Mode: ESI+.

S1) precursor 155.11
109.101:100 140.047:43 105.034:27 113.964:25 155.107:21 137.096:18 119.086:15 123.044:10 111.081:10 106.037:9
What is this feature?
No confident match or formula. Elutes at 2.6 min.

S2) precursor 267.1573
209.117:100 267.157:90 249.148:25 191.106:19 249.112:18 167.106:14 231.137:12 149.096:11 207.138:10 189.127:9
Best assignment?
Fragments with one fitting formula: 149.096 C10H13O+. Elutes at 2.6 min.

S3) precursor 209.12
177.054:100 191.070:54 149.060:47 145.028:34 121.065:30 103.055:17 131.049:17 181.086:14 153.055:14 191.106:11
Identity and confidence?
Unknown. Elutes at 2.6 min.

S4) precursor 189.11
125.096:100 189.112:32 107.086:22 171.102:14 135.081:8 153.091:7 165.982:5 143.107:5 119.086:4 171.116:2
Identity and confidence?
Unknown. Elutes at 2.7 min.

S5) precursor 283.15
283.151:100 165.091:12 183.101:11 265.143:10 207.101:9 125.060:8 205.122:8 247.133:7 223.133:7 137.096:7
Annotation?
Unknown. Elutes at 2.7 min.

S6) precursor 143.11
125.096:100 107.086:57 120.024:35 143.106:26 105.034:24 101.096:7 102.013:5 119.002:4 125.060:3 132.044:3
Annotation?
Unknown. Elutes at 2.7 min.

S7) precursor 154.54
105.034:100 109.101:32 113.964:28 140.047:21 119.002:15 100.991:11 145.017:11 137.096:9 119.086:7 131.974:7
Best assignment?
Unassigned. Elutes at 2.7 min.

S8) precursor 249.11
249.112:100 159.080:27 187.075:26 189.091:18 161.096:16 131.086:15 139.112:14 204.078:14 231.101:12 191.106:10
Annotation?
Fragments with one fitting formula: 139.112 C9H15O+. Elutes at 2.7 min.

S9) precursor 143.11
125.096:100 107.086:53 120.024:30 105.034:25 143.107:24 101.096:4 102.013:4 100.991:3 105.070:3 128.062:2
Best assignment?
Not annotated. Elutes at 2.8 min.

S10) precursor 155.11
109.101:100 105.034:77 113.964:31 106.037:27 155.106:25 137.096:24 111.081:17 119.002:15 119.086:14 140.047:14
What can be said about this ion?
Not annotated. Elutes at 2.8 min.

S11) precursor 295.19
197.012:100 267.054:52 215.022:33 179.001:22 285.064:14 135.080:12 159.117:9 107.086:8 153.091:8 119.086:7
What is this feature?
Fragments with one fitting formula: 159.117 C12H15+, 135.080 C9H11O+, 119.086 C9H11+, 107.086 C8H11+. Elutes at 2.8 min.

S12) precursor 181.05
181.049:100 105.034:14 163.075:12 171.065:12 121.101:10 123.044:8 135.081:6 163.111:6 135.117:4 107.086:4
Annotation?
Fragments with one fitting formula: 123.044 C7H7O2+. Elutes at 2.8 min.

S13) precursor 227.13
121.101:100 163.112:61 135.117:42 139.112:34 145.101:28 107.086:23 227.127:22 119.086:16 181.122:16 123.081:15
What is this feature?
Fragments with one fitting formula: 135.117 C10H15+, 119.086 C9H11+, 107.086 C8H11+. Elutes at 2.9 min.

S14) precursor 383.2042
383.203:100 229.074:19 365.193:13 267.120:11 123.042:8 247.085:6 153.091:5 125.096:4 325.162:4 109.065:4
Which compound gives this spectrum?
Fragments with one fitting formula: 153.091 C9H13O2+, 125.096 C8H13O+, 109.065 C7H9O+. Elutes at 2.9 min.

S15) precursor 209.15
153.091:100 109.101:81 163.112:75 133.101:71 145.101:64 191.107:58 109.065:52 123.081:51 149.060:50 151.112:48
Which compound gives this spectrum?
Unassigned. Elutes at 2.9 min.

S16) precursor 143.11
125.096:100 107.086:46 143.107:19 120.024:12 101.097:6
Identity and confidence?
Not annotated. Elutes at 2.9 min.

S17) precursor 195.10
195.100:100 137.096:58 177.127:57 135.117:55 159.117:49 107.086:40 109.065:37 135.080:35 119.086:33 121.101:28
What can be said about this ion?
Fragments with one fitting formula: 137.096 C9H13O+, 135.117 C10H15+, 135.080 C9H11O+, 119.086 C9H11+, 109.065 C7H9O+, 107.086 C8H11+. Elutes at 2.9 min.

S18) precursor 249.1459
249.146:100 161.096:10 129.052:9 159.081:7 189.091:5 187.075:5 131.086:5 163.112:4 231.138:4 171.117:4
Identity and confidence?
Unknown. Elutes at 2.9 min.

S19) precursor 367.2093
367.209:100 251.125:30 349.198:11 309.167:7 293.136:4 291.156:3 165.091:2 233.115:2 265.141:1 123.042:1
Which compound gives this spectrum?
No confident match or formula. Elutes at 2.9 min.

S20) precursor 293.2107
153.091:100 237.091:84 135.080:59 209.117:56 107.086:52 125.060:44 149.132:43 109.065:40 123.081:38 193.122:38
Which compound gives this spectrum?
Fragments with one fitting formula: 149.132 C11H17+, 135.080 C9H11O+, 125.060 C7H9O2+, 123.081 C8H11O+, 109.065 C7H9O+, 107.086 C8H11+. Elutes at 2.9 min.

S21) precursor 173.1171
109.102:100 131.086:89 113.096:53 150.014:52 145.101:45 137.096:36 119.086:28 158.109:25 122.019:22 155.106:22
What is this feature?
Fragments with one fitting formula: 155.106 C9H15O2+, 113.096 C7H13O+, 109.102 C8H13+. Elutes at 3.0 min.

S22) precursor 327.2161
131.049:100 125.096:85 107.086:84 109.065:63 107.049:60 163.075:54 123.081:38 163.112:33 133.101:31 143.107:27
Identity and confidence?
Fragments with one fitting formula: 163.112 C11H15O+, 143.107 C8H15O2+, 133.101 C10H13+, 125.096 C8H13O+, 123.081 C8H11O+, 109.065 C7H9O+, 107.086 C8H11+, 107.049 C7H7O+. Elutes at 3.0 min.

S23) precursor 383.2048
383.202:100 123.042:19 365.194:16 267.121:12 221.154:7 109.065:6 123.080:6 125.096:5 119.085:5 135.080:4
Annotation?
Fragments with one fitting formula: 125.096 C8H13O+, 123.080 C8H11O+, 119.085 C9H11+, 109.065 C7H9O+. Elutes at 3.0 min.

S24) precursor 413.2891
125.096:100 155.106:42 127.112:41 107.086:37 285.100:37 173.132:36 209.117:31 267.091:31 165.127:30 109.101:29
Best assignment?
Fragments with one fitting formula: 173.132 C13H17+, 165.127 C11H17O+, 155.106 C9H15O2+, 127.112 C8H15O+, 125.096 C8H13O+, 109.101 C8H13+, 107.086 C8H11+. Elutes at 3.0 min.

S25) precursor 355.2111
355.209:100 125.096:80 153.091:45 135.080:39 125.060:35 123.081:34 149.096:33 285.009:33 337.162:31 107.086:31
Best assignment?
Fragments with one fitting formula: 149.096 C10H13O+, 135.080 C9H11O+, 125.096 C8H13O+, 125.060 C7H9O2+, 123.081 C8H11O+, 107.086 C8H11+. Elutes at 3.1 min.

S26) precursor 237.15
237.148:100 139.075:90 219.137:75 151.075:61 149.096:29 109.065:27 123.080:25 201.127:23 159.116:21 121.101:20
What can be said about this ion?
Fragments with one fitting formula: 159.116 C12H15+, 149.096 C10H13O+, 123.080 C8H11O+, 109.065 C7H9O+. Elutes at 3.1 min.

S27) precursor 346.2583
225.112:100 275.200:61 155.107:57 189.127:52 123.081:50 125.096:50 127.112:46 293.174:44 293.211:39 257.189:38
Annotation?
Fragments with one fitting formula: 155.107 C9H15O2+, 127.112 C8H15O+, 125.096 C8H13O+, 123.081 C8H11O+. Elutes at 3.1 min.

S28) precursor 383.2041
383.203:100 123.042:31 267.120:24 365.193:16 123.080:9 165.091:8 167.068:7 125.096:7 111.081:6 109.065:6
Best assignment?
Fragments with one fitting formula: 125.096 C8H13O+, 123.080 C8H11O+, 111.081 C7H11O+, 109.065 C7H9O+. Elutes at 3.1 min.

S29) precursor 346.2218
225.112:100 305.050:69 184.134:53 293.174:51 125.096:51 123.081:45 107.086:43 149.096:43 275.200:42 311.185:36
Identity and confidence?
Fragments with one fitting formula: 149.096 C10H13O+, 125.096 C8H13O+, 123.081 C8H11O+, 107.086 C8H11+. Elutes at 3.1 min.

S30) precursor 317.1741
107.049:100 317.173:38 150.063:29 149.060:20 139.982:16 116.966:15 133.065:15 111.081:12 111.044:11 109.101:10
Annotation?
Fragments with one fitting formula: 111.081 C7H11O+, 111.044 C6H7O2+, 109.101 C8H13+, 107.049 C7H7O+. Elutes at 3.2 min.

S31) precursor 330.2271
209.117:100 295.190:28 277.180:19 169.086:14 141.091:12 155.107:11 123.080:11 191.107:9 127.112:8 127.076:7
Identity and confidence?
Fragments with one fitting formula: 155.107 C9H15O2+, 141.091 C8H13O2+, 127.112 C8H15O+, 127.076 C7H11O2+, 123.080 C8H11O+. Elutes at 3.2 min.

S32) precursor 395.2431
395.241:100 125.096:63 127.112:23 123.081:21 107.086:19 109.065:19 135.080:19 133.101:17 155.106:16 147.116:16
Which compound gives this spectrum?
Fragments with one fitting formula: 155.106 C9H15O2+, 147.116 C11H15+, 135.080 C9H11O+, 133.101 C10H13+, 127.112 C8H15O+, 125.096 C8H13O+, 123.081 C8H11O+, 109.065 C7H9O+, 107.086 C8H11+. Elutes at 3.2 min.

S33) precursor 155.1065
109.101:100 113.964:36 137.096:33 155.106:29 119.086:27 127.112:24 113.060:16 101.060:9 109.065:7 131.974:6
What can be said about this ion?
Fragments with one fitting formula: 137.096 C9H13O+, 127.112 C8H15O+, 113.060 C6H9O2+, 109.101 C8H13+, 109.065 C7H9O+, 101.060 C5H9O2+. Elutes at 3.2 min.

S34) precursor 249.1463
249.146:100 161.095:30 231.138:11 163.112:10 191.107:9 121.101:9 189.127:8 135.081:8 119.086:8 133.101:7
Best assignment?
Not annotated. Elutes at 3.2 min.

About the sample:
Organisms in the study include: Homo sapiens, Felis catus
Mass spectrometer: qExactive
Run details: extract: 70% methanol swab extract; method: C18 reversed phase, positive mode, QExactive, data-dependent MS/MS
Project: Fermentation Festival Samples GNPS
Accession: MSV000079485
